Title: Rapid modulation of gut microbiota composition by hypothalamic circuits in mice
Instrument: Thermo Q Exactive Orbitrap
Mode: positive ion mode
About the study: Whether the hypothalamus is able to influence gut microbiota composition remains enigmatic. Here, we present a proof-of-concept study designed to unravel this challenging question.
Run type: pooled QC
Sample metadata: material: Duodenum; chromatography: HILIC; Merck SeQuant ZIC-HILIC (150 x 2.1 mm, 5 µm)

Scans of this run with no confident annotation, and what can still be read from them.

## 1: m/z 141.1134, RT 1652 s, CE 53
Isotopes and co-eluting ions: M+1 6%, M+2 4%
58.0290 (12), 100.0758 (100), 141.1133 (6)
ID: Ion formula probably C6H13N4+. This scan alone may not settle the call.

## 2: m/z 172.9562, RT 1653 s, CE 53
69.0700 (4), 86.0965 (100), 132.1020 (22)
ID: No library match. No confident formula.

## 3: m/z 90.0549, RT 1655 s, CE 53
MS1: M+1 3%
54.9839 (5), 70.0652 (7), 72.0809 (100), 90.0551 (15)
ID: Ion formula C3H8NO2+; adduct and structure open. This scan alone may not settle the call. Some main peaks are unassigned, so the spectrum may be mixed.

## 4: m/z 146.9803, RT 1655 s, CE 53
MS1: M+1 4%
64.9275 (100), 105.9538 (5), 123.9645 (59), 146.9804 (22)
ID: Reads as inorganic or metal-containing ion. (p = 0.80)

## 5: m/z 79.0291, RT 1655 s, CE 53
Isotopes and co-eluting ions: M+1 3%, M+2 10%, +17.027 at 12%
52.0186 (100, C3H2N+), 53.0027 (6), 53.3530 (4), 54.0344 (4), 55.5402 (5), 67.2623 (4), 71.8868 (5), 79.0291 (13, C4H3N2+ precursor)
ID: Likely formula C4H2N2 ([M+H]+, ion C4H3N2+). (p = 0.81).
Candidates for C4H2N2 [M+H]+, with the chance of each: fumaronitrile, N#CC=CC#N: 0.17; 2,6-diazabicyclo[2.2.0]hexa-1(6),2,4-triene, c1nc2ncc1-2: 0.04; something else: 0.79

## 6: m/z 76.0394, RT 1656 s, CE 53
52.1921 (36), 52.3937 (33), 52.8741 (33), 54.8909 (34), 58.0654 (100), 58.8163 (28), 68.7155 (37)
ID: Ion formula probably C2H6NO2+. This scan alone may not settle the call. Some main peaks are unassigned, so the spectrum may be mixed.

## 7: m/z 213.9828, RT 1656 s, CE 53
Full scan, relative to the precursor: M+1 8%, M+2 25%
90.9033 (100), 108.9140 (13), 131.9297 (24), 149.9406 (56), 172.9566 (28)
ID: Reads as inorganic or metal-containing ion. (p = 0.80)

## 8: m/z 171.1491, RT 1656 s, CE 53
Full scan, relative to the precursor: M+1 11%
55.0546 (40, C4H7+), 72.0445 (100, C3H6NO+), 83.0859 (15, C6H11+), 88.0393 (25), 89.0709 (37, C3H9N2O+), 92.0008 (12), 130.1592 (32), 171.1490 (71, C9H19N2O+ precursor)
ID: Tentatively 3-Cyclohexyl-1,1-dimethylurea, CN(C)C(=O)NC1CCCCC1 (C9H18N2O, [M+H]+). (p = 0.58).
Candidates for C9H18N2O [M+H]+, with the chance of each: 3-Cyclohexyl-1,1-dimethylurea, CN(C)C(=O)NC1CCCCC1: 0.58; N,N,4,4,6-pentamethyl-5,6-dihydro-1,3-oxazin-2-amine, CC1CC(C)(C)N=C(N(C)C)O1: 0.10; something else: 0.32

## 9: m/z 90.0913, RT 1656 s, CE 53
65.0020 (7), 70.0653 (11), 72.0809 (100, C4H10N+), 90.0913 (57, C4H12NO+ precursor)
ID: [M+H]+ of C4H11NO, probably Dimethylethanolamine, CN(C)CCO. (p = 0.77) The spectrum may be mixed.
Candidates for C4H11NO [M+H]+, with the chance of each: Dimethylethanolamine, CN(C)CCO: 0.77; something else: 0.23

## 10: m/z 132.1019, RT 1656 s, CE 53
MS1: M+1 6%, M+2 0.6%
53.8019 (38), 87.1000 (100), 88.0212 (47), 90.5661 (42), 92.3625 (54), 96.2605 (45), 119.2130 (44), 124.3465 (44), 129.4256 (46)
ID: Ion formula C6H14NO2+; adduct and structure open. This scan alone may not settle the call. Some main peaks are unassigned, so the spectrum may be mixed.

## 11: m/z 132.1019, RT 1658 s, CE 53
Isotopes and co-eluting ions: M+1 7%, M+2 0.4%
69.0701 (6, C5H9+), 86.0965 (100, C5H12N+), 90.0550 (4, C3H8NO2+), 132.1017 (5, C6H14NO2+ precursor)
ID: [M+H]+ of C6H13NO2; a weak lead is Leucine, CC(C)CC(N)C(=O)O or something close to it. (p = 0.55).
Candidates for C6H13NO2 [M+H]+, with the chance of each: Leucine, CC(C)CC(N)C(=O)O: 0.39; Isoleucine, CCC(C)C(N)C(=O)O: 0.10; something else: 0.51

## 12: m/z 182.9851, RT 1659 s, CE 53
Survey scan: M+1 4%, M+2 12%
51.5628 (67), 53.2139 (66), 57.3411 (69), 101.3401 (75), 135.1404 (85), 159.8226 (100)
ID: Reads as inorganic or metal-containing ion. This scan alone may not settle the call. (p = 0.78)

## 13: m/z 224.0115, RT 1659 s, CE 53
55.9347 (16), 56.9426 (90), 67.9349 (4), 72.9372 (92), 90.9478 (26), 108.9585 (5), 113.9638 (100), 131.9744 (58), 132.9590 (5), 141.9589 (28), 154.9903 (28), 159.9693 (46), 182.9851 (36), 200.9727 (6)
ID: Reads as inorganic or metal-containing ion. (p = 0.80)

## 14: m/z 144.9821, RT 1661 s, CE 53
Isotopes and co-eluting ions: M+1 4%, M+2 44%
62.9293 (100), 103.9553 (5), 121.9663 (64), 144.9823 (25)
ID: Reads as inorganic or metal-containing ion. (p = 0.80)

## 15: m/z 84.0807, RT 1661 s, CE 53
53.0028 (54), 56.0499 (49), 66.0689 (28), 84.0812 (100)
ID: Likely formula C5H9N ([M+H]+, ion C5H10N+). The spectrum may be mixed.
